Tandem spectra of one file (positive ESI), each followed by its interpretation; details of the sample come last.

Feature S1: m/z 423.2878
75.0431	6	C3H7O2+
81.0699	4	C6H9+
97.1007	14	C7H13+
98.9848	17	H4O4P+
105.0715	8
109.0993	12
113.1348	10
123.1152	8
125.1387	8
127.0149	14	C2H8O4P+
147.1136	6
155.0101	84	C3H8O5P+
156.0007	4
156.0182	6
161.1314	7
163.1086	4
165.1655	5
183.0430	100	C5H12O5P+
184.0438	6
184.0728	7
201.0488	6
202.1095	8
217.1951	5	C16H25+
221.2294	9
223.2447	6
257.1870	4
297.2683	9
299.2975	10
300.2984	5
305.2513	6
341.3253	5
378.3723	9
407.3095	5
420.3403	5
421.3331	24
423.2897	47	precursor
Annotation?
Ion formula probably C21H44O6P+. Eluted at 9.7 min.

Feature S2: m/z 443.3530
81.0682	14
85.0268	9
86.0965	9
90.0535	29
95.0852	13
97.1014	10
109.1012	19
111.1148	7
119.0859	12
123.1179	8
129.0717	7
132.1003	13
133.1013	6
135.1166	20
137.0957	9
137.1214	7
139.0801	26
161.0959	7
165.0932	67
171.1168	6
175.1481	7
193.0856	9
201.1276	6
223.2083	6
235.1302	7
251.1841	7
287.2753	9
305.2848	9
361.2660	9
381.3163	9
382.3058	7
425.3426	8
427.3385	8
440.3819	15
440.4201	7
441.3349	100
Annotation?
The ion is C29H47O3+. Eluted at 9.7 min.

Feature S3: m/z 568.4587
81.0685	5
82.0728	2
102.0911	2
109.0952	3
119.0862	4	C9H11+
123.1185	14
128.1060	2
137.0610	2
147.1200	2
149.1354	3
163.1396	2
184.0734	4
198.0524	3
202.1101	2
242.0648	2
311.2948	19	C20H39O2+
312.3000	5
315.2030	2
328.3300	3
368.2604	2
368.3543	56	C23H46NO2+
369.3539	15
370.3534	2
385.3171	4
387.2597	2
394.3083	3
423.3131	2
446.9439	2
547.4385	2
550.3676	3
565.2834	5
565.4331	2
566.3650	2
566.4149	3
566.4636	2
568.4572	100	precursor
Best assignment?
Ion C33H62NO6+, likely [M+H]+ of C33H61NO6; structure open. This scan alone may not settle the call. Eluted at 9.7 min.
Chance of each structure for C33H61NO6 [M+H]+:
  CCCCCCCCCCCCCCCCCC(=O)OCCN1C(C)(C)CC(OC(=O)CCC(=O)O)CC1(C)C (in silico): 15%
  something else: 85%

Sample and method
Organism or sample type: Mus musculus
Instrument: maXis
Study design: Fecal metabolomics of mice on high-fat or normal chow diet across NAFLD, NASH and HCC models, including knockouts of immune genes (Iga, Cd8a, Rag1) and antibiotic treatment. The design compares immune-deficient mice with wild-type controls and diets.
Run details: extract: ethanol-water (9:1); strain: C57Bl/6; treatment: high-fat diet; method: reverse phase C18, ESI positive, maXis Impact HD; material: feces; genotype: Cd8a knockout; health: NASH, obesity, CD8KO; antibiotics: none; time: 6 months
Study: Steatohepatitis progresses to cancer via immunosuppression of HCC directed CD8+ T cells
